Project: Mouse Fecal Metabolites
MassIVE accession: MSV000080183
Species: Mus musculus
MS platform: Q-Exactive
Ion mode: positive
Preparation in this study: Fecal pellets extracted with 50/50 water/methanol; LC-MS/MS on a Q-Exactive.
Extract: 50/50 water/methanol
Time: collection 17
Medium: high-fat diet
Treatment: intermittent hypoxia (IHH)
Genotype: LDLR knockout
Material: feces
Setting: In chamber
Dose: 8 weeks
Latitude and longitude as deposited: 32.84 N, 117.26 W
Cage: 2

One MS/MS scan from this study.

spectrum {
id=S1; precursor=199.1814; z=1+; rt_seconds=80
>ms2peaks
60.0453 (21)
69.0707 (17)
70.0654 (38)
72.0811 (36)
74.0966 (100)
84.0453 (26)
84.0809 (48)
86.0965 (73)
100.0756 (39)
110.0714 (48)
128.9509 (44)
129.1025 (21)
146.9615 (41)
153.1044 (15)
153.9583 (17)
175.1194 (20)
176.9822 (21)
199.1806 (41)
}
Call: Ion C11H23N2O+, likely [M+H]+ of C11H22N2O; structure open. This scan alone may not settle the call. Estimated probability 0.74.
Chance of each structure for C11H22N2O [M+H]+: 3-cyclohexyl-1,1-diethylurea, CCN(CC)C(=O)NC1CCCCC1, p=0.23 | not listed, p=0.77
Peaks: 199.1806 = precursor | 129.1025 = C6H13N2O+ loss of C5H10 | 100.0756 = C5H10NO+ loss of C6H13N | 86.0965 = C5H12N+ loss of C6H11NO | 84.0809 = C5H10N+ loss of C6H13NO | 84.0453 = C4H6NO+ loss of C7H17N | 74.0966 = C4H12N+ loss of C7H11NO | 72.0811 = C4H10N+ loss of C7H13NO | 70.0654 = C4H8N+ loss of C7H15NO | 69.0707 = C5H9+ loss of C6H14N2O | 60.0453 = C2H6NO+ loss of C9H17N
